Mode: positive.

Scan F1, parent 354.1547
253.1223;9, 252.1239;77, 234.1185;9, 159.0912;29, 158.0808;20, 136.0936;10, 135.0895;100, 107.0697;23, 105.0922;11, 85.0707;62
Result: Fragments with one fitting formula: 107.0697 C4H11O3+, 105.0922 C5H13O2+. Observed at 0.8 min.

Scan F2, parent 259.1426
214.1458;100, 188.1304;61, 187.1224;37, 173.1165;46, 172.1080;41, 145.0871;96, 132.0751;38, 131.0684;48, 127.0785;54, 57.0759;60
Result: Formula candidates: C15H19N2O2+, score 0.29. Observed at 0.8 min.

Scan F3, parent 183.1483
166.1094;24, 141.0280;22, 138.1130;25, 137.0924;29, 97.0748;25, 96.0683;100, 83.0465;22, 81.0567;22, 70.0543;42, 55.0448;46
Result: Tentative composition C10H19N2O+. This ion alone may not settle the call. Some main peaks are unassigned, so the spectrum may be mixed. Observed at 0.9 min.

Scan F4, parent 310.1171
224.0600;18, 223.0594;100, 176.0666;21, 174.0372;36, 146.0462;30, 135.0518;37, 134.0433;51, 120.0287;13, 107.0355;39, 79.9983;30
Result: Not annotated. Observed at 0.9 min.

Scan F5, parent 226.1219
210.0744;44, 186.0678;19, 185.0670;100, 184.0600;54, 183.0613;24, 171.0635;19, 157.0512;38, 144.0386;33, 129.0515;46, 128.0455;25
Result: Tentative composition C15H16NO+. This scan alone may not settle the call. Some main peaks are unassigned, so the spectrum may be mixed. Observed at 0.9 min.

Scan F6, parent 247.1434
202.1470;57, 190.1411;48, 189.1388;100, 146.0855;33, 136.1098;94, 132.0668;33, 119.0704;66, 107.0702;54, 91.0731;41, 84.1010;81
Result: No confident match or formula. Observed at 0.9 min.

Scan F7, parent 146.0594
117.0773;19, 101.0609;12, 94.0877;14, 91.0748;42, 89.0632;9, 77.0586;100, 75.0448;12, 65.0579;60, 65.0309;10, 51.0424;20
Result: The ion is C9H8NO+. This scan alone may not settle the call. Some main peaks are unassigned, so the spectrum may be mixed. Observed at 1.0 min.

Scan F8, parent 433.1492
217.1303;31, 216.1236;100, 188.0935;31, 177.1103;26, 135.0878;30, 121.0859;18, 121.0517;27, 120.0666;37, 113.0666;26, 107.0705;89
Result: Fragments with one fitting formula: 121.0859 C5H13O3+, 107.0705 C4H11O3+. Observed at 1.0 min.

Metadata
Species named by the depositors: Marine sponges, algae and tunicates
Study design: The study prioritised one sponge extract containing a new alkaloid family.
Method: UPLC-QTOF MS/MS, Agilent 6545
Material: marine sponge n-BuOH extract
Extract: n-BuOH partition of EtOH extract
Dataset: Marine Specimens Lab
Repository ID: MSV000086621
